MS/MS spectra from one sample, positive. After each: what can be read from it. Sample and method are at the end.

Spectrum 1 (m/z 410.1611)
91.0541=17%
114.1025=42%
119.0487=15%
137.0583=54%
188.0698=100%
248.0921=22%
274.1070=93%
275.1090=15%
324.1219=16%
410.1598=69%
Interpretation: Low-mass fragments fit 91.0541 C7H7+. Commonly read as 91.0541 (benzyl or tropylium), though other structures fit. Elutes at 240 s.

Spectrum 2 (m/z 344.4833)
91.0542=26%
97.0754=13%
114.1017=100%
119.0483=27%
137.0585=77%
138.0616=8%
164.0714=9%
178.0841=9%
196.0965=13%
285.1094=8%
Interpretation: Low-mass fragments fit 114.1017 C5H12N3+, 97.0754 C5H9N2+, 91.0542 C7H7+. Commonly read as 91.0542 (benzyl or tropylium), though other structures fit. Elutes at 235 s.

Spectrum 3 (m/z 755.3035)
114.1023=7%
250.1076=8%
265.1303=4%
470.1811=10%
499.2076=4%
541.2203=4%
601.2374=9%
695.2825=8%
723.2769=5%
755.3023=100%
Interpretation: Mass differences fit CH4O to 723.2769. Elutes at 254 s.

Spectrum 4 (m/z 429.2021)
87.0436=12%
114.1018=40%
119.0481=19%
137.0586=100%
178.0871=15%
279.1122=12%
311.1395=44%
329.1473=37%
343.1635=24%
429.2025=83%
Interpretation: Low-mass fragments fit 87.0436 C4H7O2+. Elutes at 242 s.

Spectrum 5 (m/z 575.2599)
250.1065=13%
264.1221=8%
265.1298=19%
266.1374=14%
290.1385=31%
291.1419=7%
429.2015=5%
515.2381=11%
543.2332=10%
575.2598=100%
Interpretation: Mass differences fit CH4O to 543.2332, C2H4O2 to 515.2381, C6H10O4 to 429.2015. Elutes at 238 s.

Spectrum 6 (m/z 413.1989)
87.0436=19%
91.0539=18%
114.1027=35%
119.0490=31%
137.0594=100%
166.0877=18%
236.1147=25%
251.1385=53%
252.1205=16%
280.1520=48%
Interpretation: Low-mass fragments fit 91.0539 C7H7+, 87.0436 C4H7O2+. Commonly read as 91.0539 (benzyl or tropylium), though other structures fit. Elutes at 252 s.

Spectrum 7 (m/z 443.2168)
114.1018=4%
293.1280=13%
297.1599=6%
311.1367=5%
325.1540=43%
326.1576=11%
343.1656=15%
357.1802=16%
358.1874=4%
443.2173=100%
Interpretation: Ranked ion formulas (unconfirmed): C24H31N2O6+ (score 0.14, explains 89%). Elutes at 235 s.

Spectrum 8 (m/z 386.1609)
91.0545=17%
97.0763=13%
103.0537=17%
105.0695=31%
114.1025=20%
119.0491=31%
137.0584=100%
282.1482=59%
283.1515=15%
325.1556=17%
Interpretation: Low-mass fragments fit 105.0695 C8H9+, 103.0537 C8H7+, 97.0763 C5H9N2+, 91.0545 C7H7+. Commonly read as 91.0545 (benzyl or tropylium), though other structures fit. Elutes at 263 s.

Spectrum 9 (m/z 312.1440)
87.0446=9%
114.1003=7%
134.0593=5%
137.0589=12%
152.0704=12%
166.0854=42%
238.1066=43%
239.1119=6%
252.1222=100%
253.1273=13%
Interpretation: C15H22NO6+; most likely C15H21NO6 as [M+H]+. No structure assigned. Estimated probability 0.72. Elutes at 248 s.
Annotated peaks: 87.0446: C4H7O2+; 134.0593: C8H8NO+; 152.0704: C8H10NO2+; 166.0854: C9H12NO2+; 238.1066: C12H16NO4+; 252.1222: C13H18NO4+

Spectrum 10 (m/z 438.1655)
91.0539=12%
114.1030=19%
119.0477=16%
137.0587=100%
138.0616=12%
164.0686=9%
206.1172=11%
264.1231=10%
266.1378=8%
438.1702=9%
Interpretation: Low-mass fragments fit 91.0539 C7H7+. Elutes at 233 s.

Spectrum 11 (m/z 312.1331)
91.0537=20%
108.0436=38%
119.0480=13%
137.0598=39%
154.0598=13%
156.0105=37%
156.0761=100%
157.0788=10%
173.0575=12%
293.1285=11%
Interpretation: Low-mass fragments fit 154.0598 C6H8N3O2+, 91.0537 C7H7+. Commonly read as 91.0537 (benzyl or tropylium), though other structures fit. Elutes at 261 s.

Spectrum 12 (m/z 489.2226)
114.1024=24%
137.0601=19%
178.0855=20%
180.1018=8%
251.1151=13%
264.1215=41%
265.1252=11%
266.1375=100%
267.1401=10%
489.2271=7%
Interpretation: Ranked ion formulas (unconfirmed): C25H33N2O8+ (score 0.10, explains 90%). Elutes at 239 s.

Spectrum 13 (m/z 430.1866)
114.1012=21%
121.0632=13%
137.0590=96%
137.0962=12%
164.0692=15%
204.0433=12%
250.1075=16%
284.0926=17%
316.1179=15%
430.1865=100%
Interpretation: Low-mass fragments fit 137.0962 C9H13O+, 114.1012 C5H12N3+. Elutes at 266 s.

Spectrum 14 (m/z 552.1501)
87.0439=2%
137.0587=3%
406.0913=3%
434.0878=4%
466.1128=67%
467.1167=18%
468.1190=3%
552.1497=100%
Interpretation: Ranked ion formulas (unconfirmed): C28H26NO11+ (score 0.18, explains 97%). Elutes at 251 s.

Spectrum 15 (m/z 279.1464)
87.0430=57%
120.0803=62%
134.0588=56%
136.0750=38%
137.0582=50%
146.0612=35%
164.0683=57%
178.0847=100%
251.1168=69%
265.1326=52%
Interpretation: Low-mass fragments fit 120.0803 C8H10N+, 87.0430 C4H7O2+. Commonly read as 120.0803 (phenylalanine immonium), though other structures fit. Elutes at 243 s.

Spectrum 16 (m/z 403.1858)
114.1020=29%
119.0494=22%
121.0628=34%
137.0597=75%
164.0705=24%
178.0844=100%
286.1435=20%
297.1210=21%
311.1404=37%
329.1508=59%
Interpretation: No confident match or formula. Elutes at 255 s.

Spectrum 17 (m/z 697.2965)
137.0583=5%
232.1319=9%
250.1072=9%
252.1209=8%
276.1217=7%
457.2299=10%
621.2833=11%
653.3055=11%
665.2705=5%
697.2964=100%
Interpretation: Mass differences fit CO2 to 653.3055. Elutes at 261 s.

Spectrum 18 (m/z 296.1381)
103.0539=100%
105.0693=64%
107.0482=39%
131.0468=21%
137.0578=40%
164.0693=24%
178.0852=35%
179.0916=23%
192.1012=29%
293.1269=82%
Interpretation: Low-mass fragments fit 105.0693 C8H9+, 103.0539 C8H7+. Elutes at 250 s.

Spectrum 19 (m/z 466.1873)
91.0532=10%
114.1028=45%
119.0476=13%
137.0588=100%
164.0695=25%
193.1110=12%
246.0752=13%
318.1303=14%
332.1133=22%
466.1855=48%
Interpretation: Low-mass fragments fit 91.0532 C7H7+. Ranked ion formulas (unconfirmed): C21H33NNaO7S+ (score 0.13, explains 96%). Elutes at 237 s.

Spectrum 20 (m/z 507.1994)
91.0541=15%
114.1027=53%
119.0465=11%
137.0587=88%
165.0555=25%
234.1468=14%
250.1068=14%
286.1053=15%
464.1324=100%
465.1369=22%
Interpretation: Low-mass fragments fit 91.0541 C7H7+. Elutes at 257 s.

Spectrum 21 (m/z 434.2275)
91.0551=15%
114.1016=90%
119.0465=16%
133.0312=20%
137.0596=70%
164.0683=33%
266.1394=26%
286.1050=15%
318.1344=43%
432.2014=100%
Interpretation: Low-mass fragments fit 114.1016 C5H12N3+. Elutes at 236 s.

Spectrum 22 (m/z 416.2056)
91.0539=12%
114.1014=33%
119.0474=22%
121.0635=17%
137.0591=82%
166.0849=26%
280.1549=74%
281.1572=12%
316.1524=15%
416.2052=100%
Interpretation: Low-mass fragments fit 114.1014 C5H12N3+, 91.0539 C7H7+. Commonly read as 91.0539 (benzyl or tropylium), though other structures fit. Elutes at 258 s.

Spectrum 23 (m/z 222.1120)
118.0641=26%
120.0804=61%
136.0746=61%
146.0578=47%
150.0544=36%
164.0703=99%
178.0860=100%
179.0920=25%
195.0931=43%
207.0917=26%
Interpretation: C12H16NO3+; most likely C12H15NO3 as [M+H]+. No structure assigned. Estimated probability 0.84. Elutes at 236 s.
Annotated peaks: 118.0641: C8H8N+; 120.0804: C8H10N+; 136.0746: C8H10NO+; 150.0544: C8H8NO2+; 178.0860: C10H12NO2+

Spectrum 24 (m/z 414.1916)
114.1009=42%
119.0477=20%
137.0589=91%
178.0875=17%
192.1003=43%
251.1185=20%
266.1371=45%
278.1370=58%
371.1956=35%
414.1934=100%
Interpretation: Unknown. Elutes at 234 s.

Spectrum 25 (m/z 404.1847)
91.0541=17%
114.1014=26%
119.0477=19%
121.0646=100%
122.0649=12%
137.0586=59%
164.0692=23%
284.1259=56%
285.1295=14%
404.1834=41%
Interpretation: Low-mass fragments fit 121.0646 C8H9O+, 114.1014 C5H12N3+, 91.0541 C7H7+. Commonly read as 91.0541 (benzyl or tropylium), though other structures fit. Ranked ion formulas (unconfirmed): C17H30N3O6S+ (score 0.08, explains 96%). Elutes at 250 s.

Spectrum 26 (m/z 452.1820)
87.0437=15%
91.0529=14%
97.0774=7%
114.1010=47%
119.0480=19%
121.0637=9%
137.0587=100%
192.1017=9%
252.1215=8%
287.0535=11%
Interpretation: Low-mass fragments fit 114.1010 C5H12N3+, 87.0437 C4H7O2+. Ranked ion formulas (unconfirmed): C24H26N3O6+ (score 0.35, explains 89%). Elutes at 251 s.

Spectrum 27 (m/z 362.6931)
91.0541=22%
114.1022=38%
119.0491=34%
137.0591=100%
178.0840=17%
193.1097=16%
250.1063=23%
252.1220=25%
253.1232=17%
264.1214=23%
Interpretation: Low-mass fragments fit 91.0541 C7H7+. Commonly read as 91.0541 (benzyl or tropylium), though other structures fit. Elutes at 233 s.

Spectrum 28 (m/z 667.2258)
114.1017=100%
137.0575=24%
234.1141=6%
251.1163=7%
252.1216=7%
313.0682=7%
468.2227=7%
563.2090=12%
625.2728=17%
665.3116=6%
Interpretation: Low-mass fragments fit 114.1017 C5H12N3+. Elutes at 254 s.

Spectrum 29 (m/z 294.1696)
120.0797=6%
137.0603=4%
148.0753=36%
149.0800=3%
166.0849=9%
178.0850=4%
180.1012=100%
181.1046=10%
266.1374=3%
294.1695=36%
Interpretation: Ion formula probably C16H24NO4+. Estimated probability 0.54. Elutes at 240 s.
Annotated peaks: 120.0797: C8H10N+; 148.0753: C9H10NO+; 166.0849: C9H12NO2+; 178.0850: C10H12NO2+; 180.1012: C10H14NO2+; 294.1695: C16H24NO4+ (precursor)

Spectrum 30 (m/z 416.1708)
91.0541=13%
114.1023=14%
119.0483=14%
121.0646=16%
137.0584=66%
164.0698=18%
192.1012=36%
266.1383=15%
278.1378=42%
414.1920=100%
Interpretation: Low-mass fragments fit 121.0646 C8H9O+, 91.0541 C7H7+. Elutes at 232 s.

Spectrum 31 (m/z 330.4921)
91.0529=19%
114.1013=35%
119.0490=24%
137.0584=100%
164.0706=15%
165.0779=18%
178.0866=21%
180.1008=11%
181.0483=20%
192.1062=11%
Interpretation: Low-mass fragments fit 114.1013 C5H12N3+. Elutes at 237 s.

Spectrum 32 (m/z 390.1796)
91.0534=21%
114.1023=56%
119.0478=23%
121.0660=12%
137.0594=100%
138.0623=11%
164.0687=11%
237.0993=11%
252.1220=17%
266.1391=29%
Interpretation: Low-mass fragments fit 91.0534 C7H7+. Commonly read as 91.0534 (benzyl or tropylium), though other structures fit. Elutes at 242 s.

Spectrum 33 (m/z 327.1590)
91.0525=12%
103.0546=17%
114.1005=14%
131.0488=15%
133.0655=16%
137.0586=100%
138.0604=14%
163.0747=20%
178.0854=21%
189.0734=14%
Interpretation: Ion formula C20H23O4+; adduct and structure open. Estimated probability 1.00. Elutes at 253 s.
Annotated peaks: 103.0546: C8H7+; 131.0488: C9H7O+; 163.0747: C10H11O2+
Chance of each structure for C20H26O6 [M+H-2H2O]+: Secoisolariciresinol, COc1cc(CC(CO)C(CO)Cc2ccc(O)c(OC)c2)ccc1O (0.26); none of these (0.74)

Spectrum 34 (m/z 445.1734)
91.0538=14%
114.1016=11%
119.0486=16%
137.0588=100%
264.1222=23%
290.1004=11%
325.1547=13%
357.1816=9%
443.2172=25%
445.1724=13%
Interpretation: Low-mass fragments fit 114.1016 C5H12N3+, 91.0538 C7H7+. Elutes at 240 s.

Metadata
Source given for the study: food metagenome
Acquired on: maXis
Material: tomato cherry tomato sauce
Extract: ethanol-water (19:1)
Method: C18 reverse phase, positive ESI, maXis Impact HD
Food source: plant
Study: GFOP - Food - Italy - Italy plate2
Repository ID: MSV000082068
